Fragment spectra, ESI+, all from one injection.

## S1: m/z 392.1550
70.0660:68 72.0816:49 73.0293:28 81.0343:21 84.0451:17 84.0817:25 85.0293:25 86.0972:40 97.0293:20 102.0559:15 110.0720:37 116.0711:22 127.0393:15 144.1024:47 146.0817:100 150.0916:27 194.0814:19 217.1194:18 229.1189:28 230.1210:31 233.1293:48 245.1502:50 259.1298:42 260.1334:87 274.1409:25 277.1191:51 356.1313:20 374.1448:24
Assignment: Fragments with one fitting formula: 150.0916 C9H12NO+, 146.0817 C6H12NO3+, 144.1024 C7H14NO2+, 127.0393 C6H7O3+, 116.0711 C5H10NO2+, 110.0720 C5H8N3+, 102.0559 C4H8NO2+, 97.0293 C5H5O2+, 86.0972 C5H12N+, 85.0293 C4H5O2+, 84.0817 C5H10N+, 84.0451 C4H6NO+, 81.0343 C5H5O+, 73.0293 C3H5O2+, 72.0816 C4H10N+, 70.0660 C4H8N+. No formula scored well. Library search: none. Retention time: 5.2 min.

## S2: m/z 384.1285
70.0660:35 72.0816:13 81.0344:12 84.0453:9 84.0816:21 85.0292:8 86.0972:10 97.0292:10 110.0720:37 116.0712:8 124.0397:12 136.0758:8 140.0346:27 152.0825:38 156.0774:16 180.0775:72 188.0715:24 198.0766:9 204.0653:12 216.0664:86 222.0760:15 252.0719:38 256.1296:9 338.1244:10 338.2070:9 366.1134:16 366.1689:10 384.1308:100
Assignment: Losses from the precursor: CH2O2 to 338.1244, C6H10O5 to 222.0760, C6H12O6 to 204.0653. Fragments with one fitting formula: 156.0774 C6H10N3O2+, 152.0825 C7H10N3O+, 140.0346 C6H6NO3+, 124.0397 C6H6NO2+, 116.0712 C5H10NO2+, 110.0720 C5H8N3+, 97.0292 C5H5O2+, 86.0972 C5H12N+, 85.0292 C4H5O2+, 84.0816 C5H10N+, 84.0453 C4H6NO+, 81.0344 C5H5O+, 72.0816 C4H10N+, 70.0660 C4H8N+. No formula scored well. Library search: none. Retention time: 5.3 min.

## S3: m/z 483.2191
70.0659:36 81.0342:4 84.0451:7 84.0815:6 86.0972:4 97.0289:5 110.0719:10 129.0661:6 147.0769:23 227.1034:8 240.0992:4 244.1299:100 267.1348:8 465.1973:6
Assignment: Fragments with one fitting formula: 147.0769 C5H11N2O3+, 129.0661 C5H9N2O2+, 110.0719 C5H8N3+, 97.0289 C5H5O2+, 84.0815 C5H10N+, 84.0451 C4H6NO+, 70.0659 C4H8N+. No formula scored well. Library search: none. Retention time: 5.3 min.

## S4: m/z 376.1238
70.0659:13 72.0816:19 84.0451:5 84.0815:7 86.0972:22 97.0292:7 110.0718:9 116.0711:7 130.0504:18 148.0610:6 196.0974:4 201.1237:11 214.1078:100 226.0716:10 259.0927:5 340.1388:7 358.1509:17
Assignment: Best ion formula, uncertain: C15H22NO10+. This spectrum alone may not be enough to confirm it. Confidence 0.68. Retention time: 5.2 min.
Peak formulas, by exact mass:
  97.0292 C5H5O2+
  196.0974 C10H14NO3+
  214.1078 C10H16NO4+
  226.0716 C10H12NO5+

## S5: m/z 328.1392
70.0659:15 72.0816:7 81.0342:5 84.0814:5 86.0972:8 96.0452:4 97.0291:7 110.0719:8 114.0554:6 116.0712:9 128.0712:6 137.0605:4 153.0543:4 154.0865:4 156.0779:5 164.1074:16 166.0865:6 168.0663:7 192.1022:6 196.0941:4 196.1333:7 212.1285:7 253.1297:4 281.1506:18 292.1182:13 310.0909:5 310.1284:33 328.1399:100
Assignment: Best ion formula, uncertain: C15H22NO7+. Confidence 0.84. Retention time: 5.3 min.
Peak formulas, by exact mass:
  70.0659 C4H8N+
  72.0816 C4H10N+
  81.0342 C5H5O+
  84.0814 C5H10N+
  86.0972 C5H12N+
  96.0452 C5H6NO+
  97.0291 C5H5O2+
  114.0554 C5H8NO2+
  116.0712 C5H10NO2+
  128.0712 C6H10NO2+
  137.0605 C8H9O2+
  154.0865 C8H12NO2+
  164.1074 C10H14NO+
  166.0865 C9H12NO2+
  168.0663 C8H10NO3+
  192.1022 C11H14NO2+
  196.1333 C11H18NO2+
  212.1285 C11H18NO3+
  328.1399 precursor

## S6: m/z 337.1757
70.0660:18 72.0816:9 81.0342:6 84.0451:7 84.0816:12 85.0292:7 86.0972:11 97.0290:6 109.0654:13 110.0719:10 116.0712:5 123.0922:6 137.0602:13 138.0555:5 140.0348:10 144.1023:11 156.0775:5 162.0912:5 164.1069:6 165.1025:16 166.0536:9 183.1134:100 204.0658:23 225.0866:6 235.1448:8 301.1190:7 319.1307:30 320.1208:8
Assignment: Fragments with one fitting formula: 144.1023 C7H14NO2+, 140.0348 C6H6NO3+, 138.0555 C7H8NO2+, 123.0922 C7H11N2+, 110.0719 C5H8N3+, 109.0654 C7H9O+, 97.0290 C5H5O2+, 86.0972 C5H12N+, 85.0292 C4H5O2+, 84.0816 C5H10N+, 84.0451 C4H6NO+, 81.0342 C5H5O+, 72.0816 C4H10N+, 70.0660 C4H8N+. No formula scored well. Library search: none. Retention time: 5.3 min.

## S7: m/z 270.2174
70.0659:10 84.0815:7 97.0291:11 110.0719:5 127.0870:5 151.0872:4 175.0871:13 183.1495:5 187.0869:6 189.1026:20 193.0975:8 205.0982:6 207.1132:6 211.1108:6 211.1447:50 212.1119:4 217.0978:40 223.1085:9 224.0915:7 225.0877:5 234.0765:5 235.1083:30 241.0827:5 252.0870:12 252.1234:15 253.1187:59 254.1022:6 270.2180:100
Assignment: Losses from the precursor: C3H9N to 211.1447. Fragments with one fitting formula: 127.0870 C6H11N2O+, 110.0719 C5H8N3+, 97.0291 C5H5O2+, 84.0815 C5H10N+, 70.0659 C4H8N+. No formula scored well. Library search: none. Retention time: 5.3 min.

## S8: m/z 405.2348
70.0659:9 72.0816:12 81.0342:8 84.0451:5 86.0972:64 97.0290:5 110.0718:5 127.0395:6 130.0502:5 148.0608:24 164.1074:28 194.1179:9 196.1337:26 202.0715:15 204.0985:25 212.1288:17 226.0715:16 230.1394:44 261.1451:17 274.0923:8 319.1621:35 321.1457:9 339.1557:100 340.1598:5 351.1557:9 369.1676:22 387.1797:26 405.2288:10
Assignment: Best ion formula, uncertain: C17H33N4O7+. Another ion of the same compound would help confirm this. Confidence 0.56. Retention time: 5.3 min.
Peak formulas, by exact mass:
  70.0659 C4H8N+
  72.0816 C4H10N+
  81.0342 C5H5O+
  84.0451 C4H6NO+
  86.0972 C5H12N+
  97.0290 C5H5O2+
  110.0718 C5H8N3+
  127.0395 C6H7O3+
  130.0502 C5H8NO3+
  148.0608 C5H10NO4+
  164.1074 C10H14NO+
  194.1179 C11H16NO2+
  196.1337 C11H18NO2+
  202.0715 C8H12NO5+
  204.0985 C7H14N3O4+
  212.1288 C11H18NO3+
  230.1394 C11H20NO4+
  261.1451 C11H21N2O5+
  319.1621 C12H23N4O6+ (loss of C5H10O)

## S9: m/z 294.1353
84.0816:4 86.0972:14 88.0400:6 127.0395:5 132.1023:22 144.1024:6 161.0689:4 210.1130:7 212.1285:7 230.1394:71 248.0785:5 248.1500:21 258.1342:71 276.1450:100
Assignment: Fragments with one fitting formula: 144.1024 C7H14NO2+, 132.1023 C6H14NO2+, 127.0395 C6H7O3+, 88.0400 C3H6NO2+, 86.0972 C5H12N+. No formula scored well. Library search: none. Retention time: 5.3 min.

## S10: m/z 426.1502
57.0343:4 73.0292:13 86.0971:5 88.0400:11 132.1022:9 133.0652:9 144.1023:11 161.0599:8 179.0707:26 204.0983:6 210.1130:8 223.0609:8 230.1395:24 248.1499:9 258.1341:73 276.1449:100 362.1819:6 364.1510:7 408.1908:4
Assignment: Tentative formulas, best first: C18H24N3O9+ (87% of fragment height). If right, neutral C18H23N3O9, [M+H]+. If C18H24N3O9+: fragment formulas: 364.1510 C17H22N3O6+, 258.1341 C12H20NO5+, 230.1395 C11H20NO4+, 223.0609 C11H11O5+, 210.1130 C11H16NO3+, 204.0983 C7H14N3O4+, 179.0707 C10H11O3+, 161.0599 C10H9O2+, 144.1023 C7H14NO2+, 133.0652 C9H9O+, 132.1022 C6H14NO2+, 88.0400 C3H6NO2+, 86.0971 C5H12N+, 73.0292 C3H5O2+, 57.0343 C3H5O+. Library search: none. Retention time: 5.2 min.

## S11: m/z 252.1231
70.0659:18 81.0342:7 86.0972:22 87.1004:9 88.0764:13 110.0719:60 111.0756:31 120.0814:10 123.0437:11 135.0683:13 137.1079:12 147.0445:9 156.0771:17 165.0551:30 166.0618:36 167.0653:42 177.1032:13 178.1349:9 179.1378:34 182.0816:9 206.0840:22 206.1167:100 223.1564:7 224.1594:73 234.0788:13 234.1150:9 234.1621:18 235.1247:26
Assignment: Best ion formula, uncertain: C13H18NO4+. Retention time: 5.2 min.

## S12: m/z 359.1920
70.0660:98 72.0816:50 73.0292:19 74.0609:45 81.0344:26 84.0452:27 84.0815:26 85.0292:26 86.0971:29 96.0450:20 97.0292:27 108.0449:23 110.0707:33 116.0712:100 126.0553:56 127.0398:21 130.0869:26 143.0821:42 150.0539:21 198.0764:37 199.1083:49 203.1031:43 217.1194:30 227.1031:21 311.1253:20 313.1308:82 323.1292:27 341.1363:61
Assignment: Best ion formula, uncertain: C15H27N4O6+. Another ion of the same compound would help confirm this. Confidence 0.84. Retention time: 5.3 min.
Peak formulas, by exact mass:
  70.0660 C4H8N+
  72.0816 C4H10N+
  73.0292 C3H5O2+
  74.0609 C3H8NO+
  81.0344 C5H5O+
  84.0452 C4H6NO+
  84.0815 C5H10N+
  85.0292 C4H5O2+
  86.0971 C5H12N+
  96.0450 C5H6NO+
  97.0292 C5H5O2+
  108.0449 C6H6NO+
  116.0712 C5H10NO2+
  126.0553 C6H8NO2+
  127.0398 C6H7O3+
  130.0869 C6H12NO2+
  143.0821 C6H11N2O2+
  198.0764 C9H12NO4+
  199.1083 C9H15N2O3+
  203.1031 C8H15N2O4+
  217.1194 C9H17N2O4+
  227.1031 C10H15N2O4+

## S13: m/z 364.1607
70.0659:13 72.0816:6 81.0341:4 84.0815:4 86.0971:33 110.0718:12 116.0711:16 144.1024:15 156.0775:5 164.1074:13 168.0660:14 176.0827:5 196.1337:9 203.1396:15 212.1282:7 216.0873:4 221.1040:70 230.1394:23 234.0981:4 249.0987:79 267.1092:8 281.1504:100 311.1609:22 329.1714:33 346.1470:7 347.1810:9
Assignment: [M+H]+ of C16H21N5O5; probably Pglu-his-pro, O=C1CCC(C(=O)NC(Cc2c[nH]cn2)C(=O)N2CCCC2C(=O)O)N1 or a near isomer. Confidence 0.87. Retention time: 5.2 min.
Possible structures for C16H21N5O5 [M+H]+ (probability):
  0.39 Pglu-his-pro, O=C1CCC(C(=O)NC(Cc2c[nH]cn2)C(=O)N2CCCC2C(=O)O)N1
  0.61 something else
Peak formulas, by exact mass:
  70.0659 C4H8N+
  72.0816 C4H10N+
  81.0341 C5H5O+
  84.0815 C5H10N+
  86.0971 C5H12N+
  110.0718 C5H8N3+
  116.0711 C5H10NO2+
  144.1024 C7H14NO2+
  156.0775 C6H10N3O2+
  164.1074 C10H14NO+
  168.0660 C8H10NO3+
  176.0827 C9H10N3O+
  196.1337 C11H18NO2+
  212.1282 C11H18NO3+
  216.0873 C9H14NO5+
  221.1040 C10H13N4O2+
  249.0987 C11H13N4O3+
  267.1092 C11H15N4O4+ (loss of C5H7NO)
  281.1504 C14H21N2O4+ (loss of C2HN3O)
  311.1609 C13H21N5O4+•

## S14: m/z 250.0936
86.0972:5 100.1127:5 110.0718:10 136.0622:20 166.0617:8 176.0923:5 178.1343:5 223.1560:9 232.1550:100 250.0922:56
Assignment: Fragments with one fitting formula: 136.0622 C5H6N5+, 110.0718 C5H8N3+, 86.0972 C5H12N+. No formula scored well. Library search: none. Retention time: 5.2 min.

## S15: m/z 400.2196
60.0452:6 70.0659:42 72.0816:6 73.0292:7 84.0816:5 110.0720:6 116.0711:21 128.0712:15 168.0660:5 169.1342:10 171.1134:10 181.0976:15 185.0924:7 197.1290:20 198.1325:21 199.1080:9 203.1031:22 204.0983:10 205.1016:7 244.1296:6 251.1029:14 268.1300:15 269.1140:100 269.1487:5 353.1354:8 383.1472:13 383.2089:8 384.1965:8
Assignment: Best ion formula, uncertain: C17H30N5O6+. A better scan would help confirm this. Confidence 0.90. Retention time: 5.3 min.
Peak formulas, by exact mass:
  60.0452 C2H6NO+
  70.0659 C4H8N+
  72.0816 C4H10N+
  73.0292 C3H5O2+
  84.0816 C5H10N+
  110.0720 C5H8N3+
  116.0711 C5H10NO2+
  128.0712 C6H10NO2+
  168.0660 C8H10NO3+
  169.1342 C9H17N2O+
  171.1134 C8H15N2O2+
  181.0976 C9H13N2O2+
  185.0924 C8H13N2O3+
  197.1290 C10H17N2O2+
  199.1080 C9H15N2O3+
  203.1031 C8H15N2O4+
  204.0983 C7H14N3O4+
  244.1296 C10H18N3O4+
  251.1029 C12H15N2O4+
  268.1300 C12H18N3O4+
  269.1140 C12H17N2O5+

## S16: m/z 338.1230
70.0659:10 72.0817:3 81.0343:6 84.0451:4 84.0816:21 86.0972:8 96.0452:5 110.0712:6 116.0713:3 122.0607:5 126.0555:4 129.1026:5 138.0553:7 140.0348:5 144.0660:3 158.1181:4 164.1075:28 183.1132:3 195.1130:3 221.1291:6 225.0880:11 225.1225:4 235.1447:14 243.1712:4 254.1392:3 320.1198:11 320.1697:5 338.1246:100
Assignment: Fragments with one fitting formula: 164.1075 C10H14NO+, 158.1181 C8H16NO2+, 144.0660 C6H10NO3+, 140.0348 C6H6NO3+, 138.0553 C7H8NO2+, 129.1026 C6H13N2O+, 126.0555 C6H8NO2+, 122.0607 C7H8NO+, 116.0713 C5H10NO2+, 110.0712 C5H8N3+, 96.0452 C5H6NO+, 86.0972 C5H12N+, 84.0816 C5H10N+, 84.0451 C4H6NO+, 81.0343 C5H5O+, 70.0659 C4H8N+. No formula scored well. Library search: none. Retention time: 5.2 min.

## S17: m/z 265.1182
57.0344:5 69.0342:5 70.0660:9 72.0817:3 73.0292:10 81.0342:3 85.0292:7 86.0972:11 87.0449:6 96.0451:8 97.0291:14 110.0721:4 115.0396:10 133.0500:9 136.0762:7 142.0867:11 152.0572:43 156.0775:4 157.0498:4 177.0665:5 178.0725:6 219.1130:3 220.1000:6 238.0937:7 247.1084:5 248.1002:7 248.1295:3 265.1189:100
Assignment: Ion formula C13H17N2O4+; adduct and structure open. Confidence 0.97. Retention time: 5.2 min.
Peak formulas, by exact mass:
  57.0344 C3H5O+
  69.0342 C4H5O+
  70.0660 C4H8N+
  72.0817 C4H10N+
  73.0292 C3H5O2+
  81.0342 C5H5O+
  85.0292 C4H5O2+
  86.0972 C5H12N+
  87.0449 C4H7O2+
  96.0451 C5H6NO+
  97.0291 C5H5O2+
  115.0396 C5H7O3+
  133.0500 C5H9O4+
  136.0762 C8H10NO+
  142.0867 C7H12NO2+
  157.0498 C7H9O4+
  177.0665 C9H9N2O2+ (loss of C4H8O2)
  219.1130 C12H15N2O2+ (loss of CH2O2)
  247.1084 C13H15N2O3+ (loss of H2O)
  265.1189 precursor

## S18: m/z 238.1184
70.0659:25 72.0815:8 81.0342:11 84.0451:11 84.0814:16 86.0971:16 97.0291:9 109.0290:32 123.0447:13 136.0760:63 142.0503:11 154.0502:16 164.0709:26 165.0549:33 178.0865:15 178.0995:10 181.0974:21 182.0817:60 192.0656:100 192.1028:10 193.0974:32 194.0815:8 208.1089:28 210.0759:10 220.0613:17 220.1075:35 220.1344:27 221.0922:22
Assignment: Losses from the precursor: NH3 to 221.0922, CH2O to 208.1089, CH3NO to 193.0974. Fragments with one fitting formula: 154.0502 C7H8NO3+, 142.0503 C6H8NO3+, 136.0760 C8H10NO+, 123.0447 C7H7O2+, 109.0290 C6H5O2+, 97.0291 C5H5O2+, 86.0971 C5H12N+, 84.0814 C5H10N+, 84.0451 C4H6NO+, 81.0342 C5H5O+, 72.0815 C4H10N+, 70.0659 C4H8N+. No formula scored well. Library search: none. Retention time: 5.2 min.

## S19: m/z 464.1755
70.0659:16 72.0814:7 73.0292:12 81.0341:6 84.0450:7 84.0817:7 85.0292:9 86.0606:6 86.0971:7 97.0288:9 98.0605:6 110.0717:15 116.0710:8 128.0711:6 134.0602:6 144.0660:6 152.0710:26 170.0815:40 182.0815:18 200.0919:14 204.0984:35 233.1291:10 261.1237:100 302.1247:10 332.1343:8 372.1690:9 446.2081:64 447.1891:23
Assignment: C19H30NO12+; most likely C19H29NO12 as [M+H]+. No structure assigned. Retention time: 5.2 min.

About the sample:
Source given for the study: cereal vinegar sediment (food)
Acquired on: Q Exactive HF-X
Sample: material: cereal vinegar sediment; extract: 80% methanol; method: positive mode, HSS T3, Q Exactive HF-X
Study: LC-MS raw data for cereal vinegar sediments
